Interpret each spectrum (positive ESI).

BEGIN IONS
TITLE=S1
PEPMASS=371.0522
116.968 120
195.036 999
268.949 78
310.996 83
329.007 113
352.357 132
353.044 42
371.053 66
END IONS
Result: Reads as metal adduct ion. RT = 43.2 min

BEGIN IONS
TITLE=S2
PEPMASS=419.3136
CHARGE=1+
95.049 90 C6H7O+
95.085 43 C7H11+
121.028 82 C7H5O2+
123.081 45 C8H11O+
128.953 56
149.023 250 C8H5O3+
149.059 999 C9H9O2+
150.063 77
153.054 47 C8H9O3+
166.086 85
END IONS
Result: Likely formula C26H42O4 ([M+H]+, ion C26H43O4+). RT = 43.5 min

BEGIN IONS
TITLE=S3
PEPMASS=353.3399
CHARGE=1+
95.085 746 C7H11+
97.101 870 C7H13+
109.101 999 C8H13+
123.117 772 C9H15+
128.953 733
285.278 935 C18H37O2+ (C5H8 lost)
317.320 623 C23H41+ (2 H2O lost)
318.321 839
335.330 684 C23H43O+ (H2O lost)
336.334 882
END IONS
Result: Best ion formula, uncertain: C23H45O2+. RT = 43.8 min

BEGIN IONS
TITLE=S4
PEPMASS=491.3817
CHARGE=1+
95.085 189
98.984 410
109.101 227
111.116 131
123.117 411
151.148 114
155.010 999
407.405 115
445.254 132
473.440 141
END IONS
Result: Best ion formula, uncertain: C29H51N2O4+. A better scan would help confirm this. RT = 43.8 min

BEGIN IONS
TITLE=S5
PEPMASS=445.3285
97.101 135 C7H13+
128.953 82
139.148 223 C10H19+
149.023 999 C8H5O3+
167.033 80 C8H7O4+
227.890 56
272.921 53
341.017 167
359.027 188
389.226 98
END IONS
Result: Likely formula C28H44O4 ([M+H]+, ion C28H45O4+). RT = 44.0 min.
Structure candidates for C28H44O4 [M+H]+, most likely first: 0.11 CCCCCCC=CCCOC(=O)c1ccccc1C(=O)OCCCCCCCCCC (in silico); 0.89 not listed

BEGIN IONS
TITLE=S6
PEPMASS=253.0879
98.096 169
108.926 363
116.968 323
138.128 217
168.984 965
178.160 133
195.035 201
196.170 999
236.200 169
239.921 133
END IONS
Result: Unassigned. RT = 44.1 min

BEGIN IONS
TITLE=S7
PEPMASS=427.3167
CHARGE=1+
101.060 33 C5H9O2+
111.044 81 C6H7O2+
128.953 30
129.055 65 C6H9O3+
203.107 28 C13H15O2+
217.122 104 C14H17O2+
259.169 31 C17H23O2+ (C11H20O lost)
355.279 21
408.411 24
427.319 999 C28H43O3+ (precursor)
END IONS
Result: Best ion formula, uncertain: C28H43O3+. This ion alone may not settle the call. RT = 44.1 min

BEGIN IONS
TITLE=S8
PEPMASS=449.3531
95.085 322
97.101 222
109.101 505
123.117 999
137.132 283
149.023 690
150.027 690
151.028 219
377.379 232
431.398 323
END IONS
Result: Fragments with one fitting formula: 137.132 C10H17+, 123.117 C9H15+, 109.101 C8H13+, 97.101 C7H13+, 95.085 C7H11+. RT = 44.5 min

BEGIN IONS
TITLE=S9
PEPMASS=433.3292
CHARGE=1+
98.984 95
149.023 999 C8H5O3+
END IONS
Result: Best ion formula, uncertain: C27H45O4+. RT = 44.6 min

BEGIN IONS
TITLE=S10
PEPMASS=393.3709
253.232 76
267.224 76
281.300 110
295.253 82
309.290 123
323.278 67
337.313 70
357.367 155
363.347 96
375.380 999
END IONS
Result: Best ion formula, uncertain: C26H49O2+. A better scan would help confirm this. Some main peaks are unassigned, so the spectrum may be mixed. RT = 45.2 min

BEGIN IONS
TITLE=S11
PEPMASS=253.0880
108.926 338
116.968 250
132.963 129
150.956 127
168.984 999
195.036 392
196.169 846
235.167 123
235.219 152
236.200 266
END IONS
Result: Unknown. RT = 45.2 min

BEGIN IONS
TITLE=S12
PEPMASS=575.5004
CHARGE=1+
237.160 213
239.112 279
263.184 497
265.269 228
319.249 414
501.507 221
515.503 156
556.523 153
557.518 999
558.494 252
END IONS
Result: Composition C37H67O4+; not identified further. A better scan would help confirm this. RT = 45.3 min

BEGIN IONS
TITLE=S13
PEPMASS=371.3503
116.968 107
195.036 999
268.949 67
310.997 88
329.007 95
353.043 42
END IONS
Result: Best ion formula, uncertain: C23H47O3+. This ion alone may not settle the call. Some main peaks are unassigned, so the spectrum may be mixed. RT = 45.3 min

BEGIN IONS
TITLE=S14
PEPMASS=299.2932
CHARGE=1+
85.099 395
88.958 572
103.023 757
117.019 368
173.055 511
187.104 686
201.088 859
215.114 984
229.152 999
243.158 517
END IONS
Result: Composition C19H39O2+; not identified further. A better scan would help confirm this. Some main peaks are unassigned, so the spectrum may be mixed. RT = 45.5 min

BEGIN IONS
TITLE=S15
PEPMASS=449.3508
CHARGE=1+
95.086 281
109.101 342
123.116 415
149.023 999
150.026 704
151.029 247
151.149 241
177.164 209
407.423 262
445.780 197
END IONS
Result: Fragments with one fitting formula: 123.116 C9H15+, 109.101 C8H13+, 95.086 C7H11+. RT = 45.5 min

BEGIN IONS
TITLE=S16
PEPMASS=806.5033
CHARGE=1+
241.159 90 C17H21O+
370.265 545 C28H34+•
588.463 999 C36H62NO5+
END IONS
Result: Likely formula C48H69N3O6 ([M+Na]+, ion C48H69N3NaO6+). A better scan would help confirm this. RT = 45.7 min.
Structure candidates for C48H69N3O6 [M+Na]+, most likely first: 0.30 Irganox 3114, CC(C)(C)c1cc(Cn2c(=O)n(Cc3cc(C(C)(C)C)c(O)c(C(C)(C)C)c3)c(=O)n(Cc3cc(C(C)(C)C)c(O)c(C(C)(C)C)c3)c2=O)cc(C(C)(C)C)c1O; 0.70 not listed

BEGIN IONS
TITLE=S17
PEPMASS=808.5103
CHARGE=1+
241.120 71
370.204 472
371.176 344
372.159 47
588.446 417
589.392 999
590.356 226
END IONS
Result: Tentatively Irganox 3114, CC(C)(C)c1cc(Cn2c(=O)n(Cc3cc(C(C)(C)C)c(O)c(C(C)(C)C)c3)c(=O)n(Cc3cc(C(C)(C)C)c(O)c(C(C)(C)C)c3)c2=O)cc(C(C)(C)C)c1O (C48H69N3O6, [M+Na]+). What was isolated is the M+2 isotope of that ion. RT = 45.9 min

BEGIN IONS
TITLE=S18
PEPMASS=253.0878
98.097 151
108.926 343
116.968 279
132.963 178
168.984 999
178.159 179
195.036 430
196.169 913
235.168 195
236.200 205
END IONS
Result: Unassigned. RT = 46.4 min

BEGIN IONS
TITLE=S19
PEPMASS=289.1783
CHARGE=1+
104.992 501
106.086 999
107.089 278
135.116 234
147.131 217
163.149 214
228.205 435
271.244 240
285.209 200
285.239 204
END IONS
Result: Best ion formula, uncertain: C18H25O3+. A better scan would help confirm this. RT = 46.6 min

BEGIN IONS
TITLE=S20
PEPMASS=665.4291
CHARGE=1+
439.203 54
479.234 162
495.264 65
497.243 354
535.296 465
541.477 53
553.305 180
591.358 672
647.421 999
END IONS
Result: Tentative formulas, best first: C31H61N4O11+ (score 0.18, explains 83%). Neutral losses: H2O to 647.421. RT = 46.7 min

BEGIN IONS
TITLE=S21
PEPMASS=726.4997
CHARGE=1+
146.982 999 C2H5NaO4P+
184.073 67
439.221 42 C21H37NaO6P+
521.455 520
543.437 769 C33H60NaO4+ (C5H14NO4P lost)
667.429 282 C35H65NaO8P+ (C3H9N lost)
726.504 111 C38H74NNaO8P+ (precursor)
END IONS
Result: Likely formula C38H74NO8P ([M+Na]+, ion C38H74NNaO8P+). Likely class: Glycerophospholipids. RT = 46.8 min

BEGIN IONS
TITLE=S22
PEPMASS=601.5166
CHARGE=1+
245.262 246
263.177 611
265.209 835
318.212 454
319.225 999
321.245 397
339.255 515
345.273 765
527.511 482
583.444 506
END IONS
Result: Best ion formula, uncertain: C39H69O4+. A better scan would help confirm this. RT = 47.1 min

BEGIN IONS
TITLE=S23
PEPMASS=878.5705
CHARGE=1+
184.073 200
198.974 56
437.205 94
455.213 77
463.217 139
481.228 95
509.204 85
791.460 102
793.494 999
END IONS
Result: Best ion formula, uncertain: C45H85NO13P+. This ion alone may not settle the call. RT = 47.3 min

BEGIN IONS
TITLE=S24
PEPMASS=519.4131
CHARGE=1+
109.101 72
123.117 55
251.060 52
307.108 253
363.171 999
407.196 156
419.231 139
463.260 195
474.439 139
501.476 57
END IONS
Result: Best ion formula, uncertain: C31H55N2O4+. A better scan would help confirm this. Some main peaks are unassigned, so the spectrum may be mixed. RT = 47.4 min

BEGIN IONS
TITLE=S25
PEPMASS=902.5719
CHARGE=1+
176.992 41
198.974 999
216.983 99
325.209 50
463.220 85
515.277 47 C26H44O8P+
537.258 94
817.496 727
END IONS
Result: Best ion formula, uncertain: C47H85NO13P+. A better scan would help confirm this. RT = 47.6 min

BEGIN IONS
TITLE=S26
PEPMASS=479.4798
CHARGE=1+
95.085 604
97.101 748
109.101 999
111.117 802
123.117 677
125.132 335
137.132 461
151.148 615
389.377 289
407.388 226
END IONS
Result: Tentative formulas, best first: C32H63O2+ (score 0.83, explains 89%). Under C32H63O2+: peaks explained: 407.388 C27H51O2+, 151.148 C11H19+, 137.132 C10H17+, 125.132 C9H17+, 123.117 C9H15+, 111.117 C8H15+, 109.101 C8H13+, 97.101 C7H13+, 95.085 C7H11+. RT = 47.7 min

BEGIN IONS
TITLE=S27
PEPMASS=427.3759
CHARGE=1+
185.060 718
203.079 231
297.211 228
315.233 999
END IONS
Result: Composition C26H51O4+; not identified further. A better scan would help confirm this. Some main peaks are unassigned, so the spectrum may be mixed. RT = 47.7 min

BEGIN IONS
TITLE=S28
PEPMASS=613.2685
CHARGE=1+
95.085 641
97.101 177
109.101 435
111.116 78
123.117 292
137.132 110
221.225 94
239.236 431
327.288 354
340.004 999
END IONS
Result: Tentative formulas, best first: C27H41N4O12+ (score 0.08, explains 98%). Fragments with one fitting formula: 137.132 C10H17+, 123.117 C9H15+, 111.116 C8H15+, 109.101 C8H13+, 97.101 C7H13+, 95.085 C7H11+. RT = 47.8 min

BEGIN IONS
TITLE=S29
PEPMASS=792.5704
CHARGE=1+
184.073 999 C5H15NO4P+
385.272 102
437.203 145
463.220 144
705.440 56
END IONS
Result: Best ion formula, uncertain: C42H83NO10P+. A better scan would help confirm this. RT = 48.0 min

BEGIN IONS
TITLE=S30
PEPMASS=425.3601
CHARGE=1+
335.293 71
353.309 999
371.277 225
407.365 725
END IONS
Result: Composition C26H49O4+; not identified further. A better scan would help confirm this. RT = 48.1 min

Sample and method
Sample origin: Homo sapiens
Mass spectrometer: LTQ Orbitrap Velos
Treatment: MERS-CoV delta35 mutant infection
Method: lipidomics, positive mode
Material: Calu-3 2B4 cells
Time: 18 hours
Data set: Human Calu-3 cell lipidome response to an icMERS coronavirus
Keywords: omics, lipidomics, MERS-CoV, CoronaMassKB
